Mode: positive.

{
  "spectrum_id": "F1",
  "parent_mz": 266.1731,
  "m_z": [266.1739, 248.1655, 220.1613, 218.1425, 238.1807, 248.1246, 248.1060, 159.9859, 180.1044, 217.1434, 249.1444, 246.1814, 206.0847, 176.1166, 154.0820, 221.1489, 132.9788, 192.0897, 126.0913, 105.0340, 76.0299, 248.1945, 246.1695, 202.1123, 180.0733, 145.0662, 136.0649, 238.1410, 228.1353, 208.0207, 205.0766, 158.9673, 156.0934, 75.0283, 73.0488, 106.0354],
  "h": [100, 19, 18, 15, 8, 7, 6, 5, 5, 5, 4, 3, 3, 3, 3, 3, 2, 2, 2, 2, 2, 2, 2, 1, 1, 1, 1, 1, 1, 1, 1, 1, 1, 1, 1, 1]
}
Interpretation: C15H24NO3+; most likely C15H23NO3 as [M+H]+. No structure assigned. RT 15.9 min.

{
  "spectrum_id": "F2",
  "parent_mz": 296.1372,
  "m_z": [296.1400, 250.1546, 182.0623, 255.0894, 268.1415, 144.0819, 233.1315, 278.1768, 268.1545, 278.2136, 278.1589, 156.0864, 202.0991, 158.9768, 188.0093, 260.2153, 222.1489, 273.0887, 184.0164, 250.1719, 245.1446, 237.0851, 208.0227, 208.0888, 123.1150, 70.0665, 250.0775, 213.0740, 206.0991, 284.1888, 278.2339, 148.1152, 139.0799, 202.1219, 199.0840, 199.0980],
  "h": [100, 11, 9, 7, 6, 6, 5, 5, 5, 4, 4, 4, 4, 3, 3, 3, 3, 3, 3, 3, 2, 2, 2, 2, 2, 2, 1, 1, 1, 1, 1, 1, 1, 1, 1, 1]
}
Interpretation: Ion formula probably C17H18N3O2+. RT 15.9 min.

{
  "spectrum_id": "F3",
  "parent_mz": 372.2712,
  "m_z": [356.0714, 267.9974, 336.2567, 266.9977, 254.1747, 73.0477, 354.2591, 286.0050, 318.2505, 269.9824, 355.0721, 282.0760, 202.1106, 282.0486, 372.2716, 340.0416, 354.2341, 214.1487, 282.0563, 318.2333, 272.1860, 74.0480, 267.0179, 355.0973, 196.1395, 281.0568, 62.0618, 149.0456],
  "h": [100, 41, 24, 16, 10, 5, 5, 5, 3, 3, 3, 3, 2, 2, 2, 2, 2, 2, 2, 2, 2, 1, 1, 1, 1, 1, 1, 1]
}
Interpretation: Ion formula probably C20H38NO5+. Some main peaks are unassigned, so the spectrum may be mixed. RT 15.9 min.

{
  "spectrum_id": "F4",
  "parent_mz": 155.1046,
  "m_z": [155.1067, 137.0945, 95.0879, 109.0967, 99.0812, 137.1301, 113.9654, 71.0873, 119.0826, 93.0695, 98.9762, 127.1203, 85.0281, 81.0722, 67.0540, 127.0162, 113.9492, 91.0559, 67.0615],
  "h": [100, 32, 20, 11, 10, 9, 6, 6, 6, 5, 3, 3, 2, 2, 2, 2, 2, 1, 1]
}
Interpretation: Ion formula probably C9H15O2+. A better scan would help confirm this. RT 15.9 min.

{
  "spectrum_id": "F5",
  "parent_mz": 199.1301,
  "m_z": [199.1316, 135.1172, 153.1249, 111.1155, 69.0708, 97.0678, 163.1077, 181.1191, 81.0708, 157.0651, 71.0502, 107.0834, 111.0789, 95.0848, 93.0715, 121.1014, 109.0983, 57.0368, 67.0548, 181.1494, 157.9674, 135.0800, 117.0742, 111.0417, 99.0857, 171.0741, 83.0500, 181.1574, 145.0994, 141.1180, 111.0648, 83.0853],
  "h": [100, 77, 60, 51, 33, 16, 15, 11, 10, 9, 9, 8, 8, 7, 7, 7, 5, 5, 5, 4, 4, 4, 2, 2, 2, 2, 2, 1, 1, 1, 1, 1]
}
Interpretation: Ion formula probably C11H19O3+. Another ion of the same compound would help confirm this. RT 15.9 min.

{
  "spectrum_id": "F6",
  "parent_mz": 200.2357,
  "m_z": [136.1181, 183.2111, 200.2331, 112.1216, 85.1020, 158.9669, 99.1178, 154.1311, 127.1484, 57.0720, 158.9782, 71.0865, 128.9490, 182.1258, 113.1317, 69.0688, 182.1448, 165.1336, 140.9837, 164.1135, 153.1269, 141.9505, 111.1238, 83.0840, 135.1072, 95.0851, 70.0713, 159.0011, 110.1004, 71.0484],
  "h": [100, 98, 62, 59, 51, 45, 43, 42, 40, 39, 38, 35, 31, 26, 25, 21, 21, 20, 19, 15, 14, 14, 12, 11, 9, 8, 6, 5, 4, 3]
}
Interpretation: Precursor loses NH3 to 183.2111. By mass alone: 127.1484 C9H19+, 113.1317 C8H17+. RT 15.9 min.

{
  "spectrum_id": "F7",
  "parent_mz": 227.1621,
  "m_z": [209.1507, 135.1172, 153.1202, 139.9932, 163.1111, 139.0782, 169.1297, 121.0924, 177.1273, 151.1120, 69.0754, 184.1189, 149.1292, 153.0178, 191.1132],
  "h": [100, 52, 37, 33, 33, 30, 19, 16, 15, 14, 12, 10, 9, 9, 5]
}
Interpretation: By mass alone: 151.1120 C10H15O+. RT 15.9 min.

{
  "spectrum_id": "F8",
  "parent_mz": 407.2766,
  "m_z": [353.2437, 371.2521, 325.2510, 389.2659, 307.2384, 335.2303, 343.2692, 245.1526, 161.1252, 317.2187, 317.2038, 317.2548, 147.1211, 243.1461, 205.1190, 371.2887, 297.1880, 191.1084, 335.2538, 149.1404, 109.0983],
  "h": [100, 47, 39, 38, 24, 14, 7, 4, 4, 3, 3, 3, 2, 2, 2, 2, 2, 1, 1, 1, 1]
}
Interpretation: Composition C24H39O5+; not identified further. A better scan would help confirm this. RT 15.9 min.

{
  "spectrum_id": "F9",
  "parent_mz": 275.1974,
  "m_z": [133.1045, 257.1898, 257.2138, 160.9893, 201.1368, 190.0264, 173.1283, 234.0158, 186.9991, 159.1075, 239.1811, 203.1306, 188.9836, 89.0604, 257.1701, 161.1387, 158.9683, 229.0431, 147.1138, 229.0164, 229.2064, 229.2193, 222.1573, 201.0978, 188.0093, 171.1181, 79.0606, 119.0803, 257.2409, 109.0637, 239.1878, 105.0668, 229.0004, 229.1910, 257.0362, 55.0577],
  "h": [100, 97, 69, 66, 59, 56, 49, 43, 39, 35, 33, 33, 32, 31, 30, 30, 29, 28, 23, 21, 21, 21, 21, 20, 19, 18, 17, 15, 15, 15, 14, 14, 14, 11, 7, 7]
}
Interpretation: Composition C18H27O2+; not identified further. A better scan would help confirm this. RT 16.0 min.

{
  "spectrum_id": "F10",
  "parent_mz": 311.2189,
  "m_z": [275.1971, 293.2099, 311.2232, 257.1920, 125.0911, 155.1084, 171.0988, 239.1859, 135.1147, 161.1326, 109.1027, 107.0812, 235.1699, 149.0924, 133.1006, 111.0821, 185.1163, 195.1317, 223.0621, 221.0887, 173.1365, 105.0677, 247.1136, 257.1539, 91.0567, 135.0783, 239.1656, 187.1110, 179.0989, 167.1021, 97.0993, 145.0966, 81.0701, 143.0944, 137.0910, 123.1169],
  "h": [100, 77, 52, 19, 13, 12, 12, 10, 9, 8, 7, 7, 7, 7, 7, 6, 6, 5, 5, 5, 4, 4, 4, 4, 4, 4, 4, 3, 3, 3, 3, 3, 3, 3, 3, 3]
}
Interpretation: C18H31O4+; most likely C18H30O4 as [M+H]+. No structure assigned. RT 16.0 min.

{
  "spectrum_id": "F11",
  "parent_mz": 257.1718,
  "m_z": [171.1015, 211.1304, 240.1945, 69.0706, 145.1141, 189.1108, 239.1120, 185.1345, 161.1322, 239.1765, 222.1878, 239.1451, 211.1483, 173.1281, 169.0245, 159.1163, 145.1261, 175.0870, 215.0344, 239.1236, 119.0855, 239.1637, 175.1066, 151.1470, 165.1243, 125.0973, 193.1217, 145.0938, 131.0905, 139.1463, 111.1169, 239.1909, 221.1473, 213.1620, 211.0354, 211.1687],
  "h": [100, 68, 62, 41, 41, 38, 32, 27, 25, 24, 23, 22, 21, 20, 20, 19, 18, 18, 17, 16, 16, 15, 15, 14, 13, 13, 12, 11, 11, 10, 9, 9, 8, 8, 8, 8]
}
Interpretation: Ion formula probably C14H25O4+. A better scan would help confirm this. RT 16.0 min.

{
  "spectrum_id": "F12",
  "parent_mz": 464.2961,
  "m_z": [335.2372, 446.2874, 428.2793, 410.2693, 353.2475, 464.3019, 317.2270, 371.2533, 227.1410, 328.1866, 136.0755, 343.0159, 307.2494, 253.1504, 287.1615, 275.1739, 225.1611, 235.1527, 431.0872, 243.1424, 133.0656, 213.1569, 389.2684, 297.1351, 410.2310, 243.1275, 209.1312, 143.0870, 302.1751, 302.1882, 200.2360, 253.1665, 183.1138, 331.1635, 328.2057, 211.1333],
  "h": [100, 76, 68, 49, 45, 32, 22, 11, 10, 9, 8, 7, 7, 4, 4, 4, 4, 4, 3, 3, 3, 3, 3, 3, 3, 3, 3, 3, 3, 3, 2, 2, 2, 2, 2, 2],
  "annotation": ["C24H31O+ (loss of C2H11NO5)", "C26H40NO5+ (loss of H2O)", "C26H38NO4+ (loss of 2 H2O)", "C26H36NO3+ (loss of 3 H2O)", "C24H33O2+ (loss of C2H9NO4)", "C26H42NO6+ (precursor)", "C24H29+ (loss of C2H13NO6)", "", "", "", "C8H10NO+", "", "", "", "", "", "", "", "", "", "", "", "", "", "", "", "", "", "", "", "", "", "", "", "", ""]
}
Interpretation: Tentatively 7-oxo-glycodeoxycholate, CC(CCC(=O)NCC(=O)O)C1CCC2C3C(=O)CC4CC(O)CCC4(C)C3CC(O)C12C (C26H41NO6, [M+H]+). (p = 0.55). RT 16.0 min.
Chance of each structure for C26H41NO6 [M+H]+: 0.55 7-oxo-glycodeoxycholate, CC(CCC(=O)NCC(=O)O)C1CCC2C3C(=O)CC4CC(O)CCC4(C)C3CC(O)C12C; 0.45 something else

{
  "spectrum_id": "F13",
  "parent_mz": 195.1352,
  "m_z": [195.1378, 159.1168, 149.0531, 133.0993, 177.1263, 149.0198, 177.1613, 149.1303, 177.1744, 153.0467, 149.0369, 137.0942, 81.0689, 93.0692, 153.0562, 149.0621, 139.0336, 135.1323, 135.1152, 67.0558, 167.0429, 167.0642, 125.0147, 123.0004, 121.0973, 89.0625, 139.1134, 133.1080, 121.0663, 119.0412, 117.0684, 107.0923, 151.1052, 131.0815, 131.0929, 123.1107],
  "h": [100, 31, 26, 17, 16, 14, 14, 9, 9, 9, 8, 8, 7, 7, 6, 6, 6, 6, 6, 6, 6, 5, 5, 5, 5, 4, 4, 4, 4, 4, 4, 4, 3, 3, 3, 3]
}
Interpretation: Ion formula probably C12H19O2+. A better scan would help confirm this. RT 16.1 min.

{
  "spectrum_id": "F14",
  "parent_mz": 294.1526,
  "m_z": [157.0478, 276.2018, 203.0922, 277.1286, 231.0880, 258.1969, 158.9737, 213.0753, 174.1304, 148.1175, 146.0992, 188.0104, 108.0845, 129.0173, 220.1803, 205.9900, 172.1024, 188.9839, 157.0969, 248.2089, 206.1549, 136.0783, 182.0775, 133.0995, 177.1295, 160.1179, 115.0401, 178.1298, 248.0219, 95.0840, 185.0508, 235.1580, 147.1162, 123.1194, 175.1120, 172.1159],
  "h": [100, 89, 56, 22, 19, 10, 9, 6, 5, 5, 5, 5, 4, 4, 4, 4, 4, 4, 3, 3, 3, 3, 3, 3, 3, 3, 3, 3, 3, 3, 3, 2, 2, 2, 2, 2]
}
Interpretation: Composition C12H24NO7+; not identified further. A better scan would help confirm this. Some main peaks are unassigned, so the spectrum may be mixed. RT 16.1 min.

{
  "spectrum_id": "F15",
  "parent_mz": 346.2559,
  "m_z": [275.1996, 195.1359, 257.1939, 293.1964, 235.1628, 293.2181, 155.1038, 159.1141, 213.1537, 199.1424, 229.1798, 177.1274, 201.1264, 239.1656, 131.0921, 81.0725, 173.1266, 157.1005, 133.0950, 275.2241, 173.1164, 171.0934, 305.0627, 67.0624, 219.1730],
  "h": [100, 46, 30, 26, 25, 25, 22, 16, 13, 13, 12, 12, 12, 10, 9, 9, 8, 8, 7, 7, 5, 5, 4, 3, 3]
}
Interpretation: Composition C18H36NO5+; not identified further. RT 16.1 min.

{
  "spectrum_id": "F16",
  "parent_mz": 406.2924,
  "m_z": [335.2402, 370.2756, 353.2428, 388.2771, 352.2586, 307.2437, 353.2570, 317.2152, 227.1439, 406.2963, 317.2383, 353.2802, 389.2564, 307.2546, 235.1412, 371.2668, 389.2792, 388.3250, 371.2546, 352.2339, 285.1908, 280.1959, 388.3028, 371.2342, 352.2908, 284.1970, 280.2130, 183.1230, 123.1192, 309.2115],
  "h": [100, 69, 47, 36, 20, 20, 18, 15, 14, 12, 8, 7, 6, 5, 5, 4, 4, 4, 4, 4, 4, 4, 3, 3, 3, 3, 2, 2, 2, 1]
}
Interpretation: Composition C24H40NO4+; not identified further. A better scan would help confirm this. RT 16.1 min.

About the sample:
Organism: Aspergillus sydowii
Mass spectrometer: TripleTOF 5600
Method: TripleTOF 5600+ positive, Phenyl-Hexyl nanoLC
Treatment: 5.13 M NaCl
Time: 4 days
Material: culture supernatant
Strain: EXF-12860
Dataset: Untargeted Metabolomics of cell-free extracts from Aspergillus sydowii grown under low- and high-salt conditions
